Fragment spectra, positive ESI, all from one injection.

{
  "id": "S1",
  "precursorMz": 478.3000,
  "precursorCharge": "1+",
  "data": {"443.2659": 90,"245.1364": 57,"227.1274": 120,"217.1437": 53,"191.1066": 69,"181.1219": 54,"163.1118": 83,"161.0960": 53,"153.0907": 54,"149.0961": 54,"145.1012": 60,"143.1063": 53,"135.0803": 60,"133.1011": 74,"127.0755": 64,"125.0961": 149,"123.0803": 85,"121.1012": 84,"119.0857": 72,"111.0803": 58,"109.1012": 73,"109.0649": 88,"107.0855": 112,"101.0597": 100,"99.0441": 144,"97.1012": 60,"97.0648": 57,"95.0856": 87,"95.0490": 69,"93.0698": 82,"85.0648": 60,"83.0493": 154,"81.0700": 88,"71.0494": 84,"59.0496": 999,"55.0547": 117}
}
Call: C23H44NO9+; most likely C23H40O9 as [M+NH4]+. No structure assigned. RT 3.1 min.
Fragment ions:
- 443.2659 = C23H39O8+
- 227.1274 = C12H19O4+
- 217.1437 = C11H21O4+
- 191.1066 = C12H15O2+
- 181.1219 = C11H17O2+
- 163.1118 = C11H15O+
- 161.0960 = C11H13O+
- 153.0907 = C9H13O2+
- 149.0961 = C10H13O+
- 145.1012 = C11H13+
- 143.1063 = C8H15O2+
- 135.0803 = C9H11O+
- 133.1011 = C10H13+
- 127.0755 = C7H11O2+
- 125.0961 = C8H13O+
- 123.0803 = C8H11O+
- 121.1012 = C9H13+
- 119.0857 = C9H11+
- 111.0803 = C7H11O+
- 109.1012 = C8H13+
- 109.0649 = C7H9O+
- 107.0855 = C8H11+
- 101.0597 = C5H9O2+
- 99.0441 = C5H7O2+
- 97.1012 = C7H13+
- 97.0648 = C6H9O+
- 95.0856 = C7H11+
- 95.0490 = C6H7O+
- 93.0698 = C7H9+
- 85.0648 = C5H9O+
- 83.0493 = C5H7O+
- 81.0700 = C6H9+
- 71.0494 = C4H7O+
- 59.0496 = C3H7O+
- 55.0547 = C4H7+

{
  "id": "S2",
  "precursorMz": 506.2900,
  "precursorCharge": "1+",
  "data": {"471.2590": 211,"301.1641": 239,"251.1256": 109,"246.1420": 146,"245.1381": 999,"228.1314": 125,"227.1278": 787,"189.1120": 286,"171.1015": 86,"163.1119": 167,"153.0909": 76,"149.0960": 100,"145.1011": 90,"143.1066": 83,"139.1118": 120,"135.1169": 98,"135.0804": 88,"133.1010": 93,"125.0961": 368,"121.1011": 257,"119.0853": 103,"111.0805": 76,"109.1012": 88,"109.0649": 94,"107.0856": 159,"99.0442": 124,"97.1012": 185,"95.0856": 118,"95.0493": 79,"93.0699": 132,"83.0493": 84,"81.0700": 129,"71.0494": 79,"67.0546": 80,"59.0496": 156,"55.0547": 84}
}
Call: By mass alone: 145.1011 C11H13+, 135.1169 C10H15+, 133.1010 C10H13+, 121.1011 C9H13+, 119.0853 C9H11+, 109.1012 C8H13+, 107.0856 C8H11+, 99.0442 C5H7O2+, 97.1012 C7H13+, 95.0856 C7H11+, 95.0493 C6H7O+, 93.0699 C7H9+, 83.0493 C5H7O+, 81.0700 C6H9+, 71.0494 C4H7O+, 67.0546 C5H7+, 59.0496 C3H7O+, 55.0547 C4H7+. No confident formula. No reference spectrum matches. RT 3.1 min.

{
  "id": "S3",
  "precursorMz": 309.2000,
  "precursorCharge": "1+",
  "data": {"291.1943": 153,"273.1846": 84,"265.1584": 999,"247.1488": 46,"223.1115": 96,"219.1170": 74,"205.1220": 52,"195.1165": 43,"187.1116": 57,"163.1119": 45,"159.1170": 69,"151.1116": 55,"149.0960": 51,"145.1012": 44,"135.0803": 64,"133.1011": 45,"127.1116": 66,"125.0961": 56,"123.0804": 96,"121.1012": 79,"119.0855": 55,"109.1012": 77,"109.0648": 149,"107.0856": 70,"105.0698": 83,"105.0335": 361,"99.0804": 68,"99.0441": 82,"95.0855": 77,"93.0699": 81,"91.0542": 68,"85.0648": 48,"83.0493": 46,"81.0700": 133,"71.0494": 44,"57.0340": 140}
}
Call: By mass alone: 159.1170 C12H15+, 121.1012 C9H13+, 119.0855 C9H11+, 109.1012 C8H13+, 107.0856 C8H11+, 105.0698 C8H9+, 95.0855 C7H11+, 93.0699 C7H9+, 91.0542 C7H7+, 81.0700 C6H9+, 57.0340 C3H5O+. No confident formula. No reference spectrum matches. RT 3.0 min.

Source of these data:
Sample origin: Homo sapiens
Acquired on: Q Exactive
Study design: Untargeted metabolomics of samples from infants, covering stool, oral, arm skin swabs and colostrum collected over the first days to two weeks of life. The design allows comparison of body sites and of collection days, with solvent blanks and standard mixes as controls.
This injection: time: day 3; method: C18 reverse phase, positive ESI, Q Exactive; extract: ethanol-water (9:1); material: oral cavity swab
Accession: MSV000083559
